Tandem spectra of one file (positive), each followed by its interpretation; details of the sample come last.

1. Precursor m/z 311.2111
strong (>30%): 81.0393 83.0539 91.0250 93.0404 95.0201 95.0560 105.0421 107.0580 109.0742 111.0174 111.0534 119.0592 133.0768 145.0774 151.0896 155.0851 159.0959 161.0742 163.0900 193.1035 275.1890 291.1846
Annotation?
Neutral losses: 2 H2O to 275.1890. Fragments with one fitting formula: 155.0851 C12H11+. Elutes at 4.4 min.

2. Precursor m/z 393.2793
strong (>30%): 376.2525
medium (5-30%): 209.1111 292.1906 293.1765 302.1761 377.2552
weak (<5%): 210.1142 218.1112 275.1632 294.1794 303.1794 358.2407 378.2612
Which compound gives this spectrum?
Neutral losses: NH3 to 376.2525. Tentative formulas, best first: C19H41N2O4S+ (37% of fragment height). Elutes at 4.5 min.

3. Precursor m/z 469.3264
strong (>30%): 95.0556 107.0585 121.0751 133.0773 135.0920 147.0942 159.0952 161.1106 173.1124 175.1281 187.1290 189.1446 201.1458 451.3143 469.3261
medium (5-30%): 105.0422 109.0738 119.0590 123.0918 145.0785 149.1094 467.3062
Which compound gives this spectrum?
Neutral losses: H2O to 451.3143. Fragments with one fitting formula: 135.0920 C8H11N2+, 123.0918 C7H11N2+. Elutes at 4.5 min.

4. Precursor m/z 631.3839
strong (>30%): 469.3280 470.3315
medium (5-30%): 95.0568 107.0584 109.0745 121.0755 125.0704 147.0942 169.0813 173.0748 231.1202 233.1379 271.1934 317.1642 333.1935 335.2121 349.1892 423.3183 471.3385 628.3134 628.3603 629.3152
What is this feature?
Not annotated. Elutes at 4.5 min.

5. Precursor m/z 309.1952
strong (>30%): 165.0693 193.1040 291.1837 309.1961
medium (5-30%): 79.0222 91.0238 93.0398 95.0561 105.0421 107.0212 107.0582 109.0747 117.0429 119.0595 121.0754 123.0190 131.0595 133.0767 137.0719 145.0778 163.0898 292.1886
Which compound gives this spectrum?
Neutral losses: H2O to 291.1837. Elutes at 4.6 min.

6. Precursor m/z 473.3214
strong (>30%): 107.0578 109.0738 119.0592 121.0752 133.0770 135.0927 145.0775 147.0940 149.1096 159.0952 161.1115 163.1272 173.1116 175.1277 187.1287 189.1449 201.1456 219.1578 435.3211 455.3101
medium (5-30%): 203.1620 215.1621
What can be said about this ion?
Neutral losses: H2O to 455.3101. Elutes at 4.6 min.

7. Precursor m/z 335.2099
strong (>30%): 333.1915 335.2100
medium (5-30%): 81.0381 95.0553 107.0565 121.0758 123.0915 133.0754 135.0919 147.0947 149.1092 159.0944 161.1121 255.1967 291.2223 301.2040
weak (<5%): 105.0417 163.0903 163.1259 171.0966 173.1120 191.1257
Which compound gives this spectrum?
Fragments with one fitting formula: 135.0919 C8H11N2+, 123.0915 C7H11N2+, 121.0758 C7H9N2+. Elutes at 4.7 min.

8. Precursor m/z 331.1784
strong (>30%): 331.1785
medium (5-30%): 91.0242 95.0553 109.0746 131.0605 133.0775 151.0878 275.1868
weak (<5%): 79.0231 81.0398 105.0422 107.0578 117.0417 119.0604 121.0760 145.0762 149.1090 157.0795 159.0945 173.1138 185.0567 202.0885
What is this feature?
Fragments with one fitting formula: 145.0762 C9H9N2+, 131.0605 C8H7N2+, 121.0760 C7H9N2+, 119.0604 C7H7N2+. Elutes at 4.7 min.

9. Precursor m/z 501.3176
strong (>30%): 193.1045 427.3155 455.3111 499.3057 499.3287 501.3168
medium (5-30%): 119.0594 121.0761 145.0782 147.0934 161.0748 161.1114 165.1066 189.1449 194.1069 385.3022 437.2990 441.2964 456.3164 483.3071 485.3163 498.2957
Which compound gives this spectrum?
Neutral losses: H2O to 483.3071, CH2O2 to 455.3111, C2H4O2 to 441.2964, C2H2O3 to 427.3155. Fragments with one fitting formula: 121.0761 C7H9N2+. Elutes at 4.8 min.

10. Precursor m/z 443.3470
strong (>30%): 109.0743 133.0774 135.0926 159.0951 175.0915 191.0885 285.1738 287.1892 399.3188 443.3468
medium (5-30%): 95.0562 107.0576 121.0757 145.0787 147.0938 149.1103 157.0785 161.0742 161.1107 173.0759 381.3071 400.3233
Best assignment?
Fragments with one fitting formula: 121.0757 C7H9N2+. Elutes at 4.8 min.

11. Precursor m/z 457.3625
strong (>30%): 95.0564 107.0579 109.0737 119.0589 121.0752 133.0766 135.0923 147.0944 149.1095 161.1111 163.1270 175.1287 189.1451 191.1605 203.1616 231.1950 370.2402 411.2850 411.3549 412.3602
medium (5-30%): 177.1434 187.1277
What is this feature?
Neutral losses: CH2O2 to 411.3549. Elutes at 4.9 min.

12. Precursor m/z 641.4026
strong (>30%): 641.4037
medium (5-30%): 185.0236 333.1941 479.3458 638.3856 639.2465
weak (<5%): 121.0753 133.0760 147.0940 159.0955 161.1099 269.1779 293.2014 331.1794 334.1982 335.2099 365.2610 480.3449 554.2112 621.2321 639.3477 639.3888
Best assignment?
Ion formula probably C36H58NaO8+. A better scan would help confirm this. Elutes at 4.9 min.

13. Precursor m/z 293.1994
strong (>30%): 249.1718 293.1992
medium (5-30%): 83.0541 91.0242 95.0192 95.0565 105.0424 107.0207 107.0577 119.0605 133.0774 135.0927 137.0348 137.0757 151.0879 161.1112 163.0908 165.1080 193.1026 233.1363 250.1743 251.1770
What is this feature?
Fragments with one fitting formula: 119.0605 C7H7N2+. Elutes at 4.9 min.

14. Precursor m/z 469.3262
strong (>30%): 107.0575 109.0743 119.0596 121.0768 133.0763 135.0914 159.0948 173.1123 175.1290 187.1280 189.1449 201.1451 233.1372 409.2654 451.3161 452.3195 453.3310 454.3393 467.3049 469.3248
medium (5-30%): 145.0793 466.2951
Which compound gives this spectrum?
Fragments with one fitting formula: 135.0914 C8H11N2+, 133.0763 C8H9N2+. Elutes at 5.0 min.

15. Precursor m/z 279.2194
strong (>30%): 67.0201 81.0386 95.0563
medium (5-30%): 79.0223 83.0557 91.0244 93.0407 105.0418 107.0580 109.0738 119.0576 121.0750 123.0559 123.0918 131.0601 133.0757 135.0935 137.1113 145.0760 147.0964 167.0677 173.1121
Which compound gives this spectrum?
Fragments with one fitting formula: 133.0757 C8H9N2+, 123.0918 C7H11N2+. Elutes at 5.0 min.

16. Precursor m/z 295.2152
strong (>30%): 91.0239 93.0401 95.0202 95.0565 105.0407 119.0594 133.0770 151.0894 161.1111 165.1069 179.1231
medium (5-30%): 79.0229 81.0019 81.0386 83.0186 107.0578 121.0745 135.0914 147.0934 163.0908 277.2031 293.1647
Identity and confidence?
Neutral losses: H2O to 277.2031. Fragments with one fitting formula: 135.0914 C8H11N2+. Elutes at 5.2 min.

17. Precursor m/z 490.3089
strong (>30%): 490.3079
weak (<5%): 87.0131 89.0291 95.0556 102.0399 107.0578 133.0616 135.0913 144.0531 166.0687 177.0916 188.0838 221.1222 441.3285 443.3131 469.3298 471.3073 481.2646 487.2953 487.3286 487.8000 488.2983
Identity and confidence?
Fragments with one fitting formula: 135.0913 C8H11N2+. Elutes at 5.3 min.

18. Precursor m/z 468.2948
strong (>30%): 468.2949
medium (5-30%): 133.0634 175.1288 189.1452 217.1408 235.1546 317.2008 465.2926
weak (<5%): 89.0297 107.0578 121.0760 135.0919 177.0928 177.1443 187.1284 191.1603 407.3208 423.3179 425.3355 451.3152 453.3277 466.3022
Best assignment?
Fragments with one fitting formula: 135.0919 C8H11N2+, 121.0760 C7H9N2+. Elutes at 5.3 min.

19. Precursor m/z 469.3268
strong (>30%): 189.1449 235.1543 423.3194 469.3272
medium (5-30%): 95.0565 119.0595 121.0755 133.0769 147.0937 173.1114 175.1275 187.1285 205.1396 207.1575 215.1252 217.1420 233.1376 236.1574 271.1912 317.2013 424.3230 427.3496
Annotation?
Neutral losses: CH2O2 to 423.3194. Fragments with one fitting formula: 121.0755 C7H9N2+. Elutes at 5.5 min.

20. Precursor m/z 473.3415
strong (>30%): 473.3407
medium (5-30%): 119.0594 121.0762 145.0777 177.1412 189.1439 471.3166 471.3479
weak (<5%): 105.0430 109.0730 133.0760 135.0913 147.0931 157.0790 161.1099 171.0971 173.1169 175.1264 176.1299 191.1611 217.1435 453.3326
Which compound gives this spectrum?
Fragments with one fitting formula: 173.1169 C9H17O3+, 135.0913 C8H11N2+, 133.0760 C8H9N2+, 121.0762 C7H9N2+. Elutes at 5.6 min.

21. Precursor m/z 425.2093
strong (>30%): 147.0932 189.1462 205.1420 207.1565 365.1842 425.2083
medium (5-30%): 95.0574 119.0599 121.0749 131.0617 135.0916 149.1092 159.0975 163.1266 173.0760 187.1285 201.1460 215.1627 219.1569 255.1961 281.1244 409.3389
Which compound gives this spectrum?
Fragments with one fitting formula: 135.0916 C8H11N2+, 119.0599 C7H7N2+. Elutes at 5.6 min.

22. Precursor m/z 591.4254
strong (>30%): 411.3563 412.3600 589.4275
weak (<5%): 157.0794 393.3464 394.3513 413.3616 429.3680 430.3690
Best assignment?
Ion formula probably C35H59O7+. A better scan would help confirm this. Much of the strong signal is not assigned to this ion. Elutes at 6.0 min.

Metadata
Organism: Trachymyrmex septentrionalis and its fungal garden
Acquired on: impact HD
Sample metadata: chamber: top; extract: dichloromethane:methanol 2:1; material: fungus garden; latitude and longitude as deposited: 34.92 N, 79.35 W
Study: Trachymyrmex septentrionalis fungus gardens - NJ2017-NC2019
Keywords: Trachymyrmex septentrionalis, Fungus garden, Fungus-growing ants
